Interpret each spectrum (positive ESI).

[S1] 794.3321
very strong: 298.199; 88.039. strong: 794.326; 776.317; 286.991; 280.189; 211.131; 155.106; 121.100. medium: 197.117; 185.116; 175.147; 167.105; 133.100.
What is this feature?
Neutral losses: H2O to 776.317. By mass alone: 155.106 C9H15O2+, 133.100 C10H13+, 121.100 C9H13+, 88.039 C3H6NO2+. Elutes at 7.9 min.

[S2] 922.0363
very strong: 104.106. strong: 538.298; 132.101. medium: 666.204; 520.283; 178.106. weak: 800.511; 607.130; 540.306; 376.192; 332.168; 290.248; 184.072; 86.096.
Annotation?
By mass alone: 132.101 C6H14NO2+, 104.106 C5H14NO+. Elutes at 7.9 min.

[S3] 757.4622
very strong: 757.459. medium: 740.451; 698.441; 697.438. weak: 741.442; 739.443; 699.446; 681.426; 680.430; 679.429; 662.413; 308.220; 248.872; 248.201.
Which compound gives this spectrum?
Ion formula probably C42H65N2O10+. This scan alone may not settle the call. Elutes at 8.0 min.

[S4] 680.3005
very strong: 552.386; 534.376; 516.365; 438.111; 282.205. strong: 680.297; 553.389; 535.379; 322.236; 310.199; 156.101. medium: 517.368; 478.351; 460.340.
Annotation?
By mass alone: 156.101 C8H14NO2+. Elutes at 8.0 min.

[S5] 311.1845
very strong: 237.111 [C13H17O4+]. strong: 209.116 [C12H17O3+]. medium: 255.122 [C13H19O5+]. weak: 311.185 [C17H27O5+ (precursor)]; 293.174; 181.049.
What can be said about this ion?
Likely formula C17H26O5 ([M+H]+, ion C17H27O5+). Elutes at 8.1 min.

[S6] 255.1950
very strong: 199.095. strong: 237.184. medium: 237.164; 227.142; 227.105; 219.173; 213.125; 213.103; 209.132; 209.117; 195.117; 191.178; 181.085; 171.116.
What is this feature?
Ion formula probably C15H27O3+. Elutes at 8.1 min.

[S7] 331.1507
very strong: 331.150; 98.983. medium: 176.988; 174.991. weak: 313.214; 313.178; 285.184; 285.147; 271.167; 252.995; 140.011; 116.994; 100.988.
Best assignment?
Likely formula C17H24O5 ([M+Na]+, ion C17H24NaO5+). Another ion of the same compound would help confirm this. Elutes at 8.1 min.

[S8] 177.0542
very strong: 149.023 [C8H5O3+]. medium: 145.064. weak: 167.033; 159.116; 159.079; 149.095; 135.116; 135.080; 131.085; 121.100; 121.064.
Identity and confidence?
Tentatively Monoethyl phthalate, CCOC(=O)c1ccccc1C(=O)O (C10H10O4, [M+H-H2O]+). Elutes at 8.2 min.
Structure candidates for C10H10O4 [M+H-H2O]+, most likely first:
Monoethyl phthalate, CCOC(=O)c1ccccc1C(=O)O 65%
something else 35%

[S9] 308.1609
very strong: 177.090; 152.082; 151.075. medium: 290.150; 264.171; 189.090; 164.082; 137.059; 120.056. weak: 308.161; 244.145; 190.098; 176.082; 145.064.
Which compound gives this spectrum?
By mass alone: 151.075 C9H11O2+, 137.059 C8H9O2+. Tentative formulas, best first: C18H23NNaO2+ 0.10. Elutes at 8.2 min.

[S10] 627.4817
very strong: 369.350; 149.132 [C11H17+]; 135.116 [C10H15+]; 121.100 [C9H13+]; 95.085 [C7H11+]; 81.069 [C6H9+]. strong: 519.417; 175.147 [C13H19+]; 161.131 [C12H17+]; 151.074 [C9H11O2+]; 145.101 [C11H13+]; 133.100 [C10H13+]; 109.100 [C8H13+]; 105.069 [C8H9+].
Identity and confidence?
Likely formula C36H66O8 ([M+H]+, ion C36H67O8+). Elutes at 8.2 min.

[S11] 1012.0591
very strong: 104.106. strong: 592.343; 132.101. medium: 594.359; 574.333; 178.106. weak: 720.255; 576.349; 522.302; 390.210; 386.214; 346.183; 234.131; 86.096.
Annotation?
By mass alone: 132.101 C6H14NO2+, 104.106 C5H14NO+. Elutes at 8.3 min.

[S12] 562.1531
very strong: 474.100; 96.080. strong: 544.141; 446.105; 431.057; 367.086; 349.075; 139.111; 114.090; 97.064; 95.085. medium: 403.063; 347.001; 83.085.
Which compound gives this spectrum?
Neutral losses: H2O to 544.141. By mass alone: 139.111 C9H15O+, 114.090 C6H12NO+, 97.064 C6H9O+, 96.080 C6H10N+, 95.085 C7H11+, 83.085 C6H11+. Elutes at 8.3 min.

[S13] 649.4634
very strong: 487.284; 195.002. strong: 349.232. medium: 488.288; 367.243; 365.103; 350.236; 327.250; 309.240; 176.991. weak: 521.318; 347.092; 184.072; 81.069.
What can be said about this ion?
Ion formula probably C36H66NaO8+. Another ion of the same compound would help confirm this. Elutes at 8.4 min.

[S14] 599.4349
very strong: 117.090 [C6H13O2+]; 59.049 [C3H7O+]. strong: 567.279; 411.222. medium: 439.220; 410.218; 344.270; 272.108; 189.091 [C12H13O2+]; 133.101 [C10H13+]; 115.075 [C6H11O2+]; 109.100 [C8H13+]; 97.064 [C6H9O+]; 83.118.
What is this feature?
Tentatively PPG (10), CC(O)COC(C)COC(C)COC(C)COC(C)COC(C)COC(C)COC(C)COC(C)COC(C)CO (C30H62O11, [M+H]+). Class: Organooxygen compounds. Elutes at 8.4 min.
Structure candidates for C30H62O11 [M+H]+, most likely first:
PPG (10), CC(O)COC(C)COC(C)COC(C)COC(C)COC(C)COC(C)COC(C)COC(C)COC(C)CO 52%
CC(O)COC(C)COC(C)COC(C)COC(C)COCC(C)OCC(C)OCC(C)OCC(C)OCC(C)O 18%
something else 30%

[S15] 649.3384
very strong: 649.335 [C29H54NaO14+ (precursor)]. medium: 521.183; 487.284 [C23H44NaO9+]; 349.232 [C19H34NaO4+]; 195.001. weak: 521.372; 521.258 [C24H41O12+]; 488.286; 367.242 [C19H36NaO5+]; 365.104; 347.091; 327.250 [C19H35O4+]; 176.991; 135.116 [C10H15+].
Best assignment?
Likely formula C29H54O14 ([M+Na]+, ion C29H54NaO14+). Elutes at 8.4 min.

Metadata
Source given for the study: environmental samples
Mass spectrometer: LTQ Orbitrap Elite
Material: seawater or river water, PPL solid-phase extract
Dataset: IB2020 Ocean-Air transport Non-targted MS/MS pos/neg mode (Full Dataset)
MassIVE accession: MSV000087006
